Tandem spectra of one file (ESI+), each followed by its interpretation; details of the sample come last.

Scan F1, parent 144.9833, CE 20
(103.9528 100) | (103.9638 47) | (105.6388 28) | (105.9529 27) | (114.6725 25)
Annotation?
Tentative composition C5H2N2NaS+. A better scan would help confirm this. Some main peaks are unassigned, so the spectrum may be mixed. Eluted at 13.6 min.

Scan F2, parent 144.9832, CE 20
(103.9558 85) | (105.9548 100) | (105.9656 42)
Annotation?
Tentative composition C5H2N2NaS+. A better scan would help confirm this. Some main peaks are unassigned, so the spectrum may be mixed. Eluted at 13.6 min.

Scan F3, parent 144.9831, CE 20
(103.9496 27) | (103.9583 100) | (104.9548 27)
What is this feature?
Reads as inorganic or metal-containing ion. (p = 0.80). Eluted at 13.6 min.

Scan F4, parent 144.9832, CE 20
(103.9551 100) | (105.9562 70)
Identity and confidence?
Tentative composition C5H2N2NaS+. A better scan would help confirm this. Some main peaks are unassigned, so the spectrum may be mixed. Eluted at 13.6 min.

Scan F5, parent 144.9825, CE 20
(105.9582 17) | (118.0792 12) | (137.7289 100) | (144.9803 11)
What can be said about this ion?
Tentative composition C5H2N2NaS+. A better scan would help confirm this. Some main peaks are unassigned, so the spectrum may be mixed. Eluted at 13.6 min.

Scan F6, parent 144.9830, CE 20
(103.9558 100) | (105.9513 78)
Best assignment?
Tentative composition C5H2N2NaS+. A better scan would help confirm this. Some main peaks are unassigned, so the spectrum may be mixed. Eluted at 13.6 min.

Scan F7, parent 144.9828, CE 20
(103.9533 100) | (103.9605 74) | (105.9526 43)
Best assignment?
Tentative composition C5H2N2NaS+. A better scan would help confirm this. Some main peaks are unassigned, so the spectrum may be mixed. Eluted at 13.6 min.

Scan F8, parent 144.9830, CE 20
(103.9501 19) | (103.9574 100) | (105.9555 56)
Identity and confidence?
Reads as inorganic or metal-containing ion. (p = 0.80). Eluted at 13.6 min.

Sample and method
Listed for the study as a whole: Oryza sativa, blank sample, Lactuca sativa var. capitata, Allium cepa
Instrument: Waters Xevo G2 Q-Tof
This injection: tissue: seed; organism: Brassica napus; cultivar: Kizakino natane
Project: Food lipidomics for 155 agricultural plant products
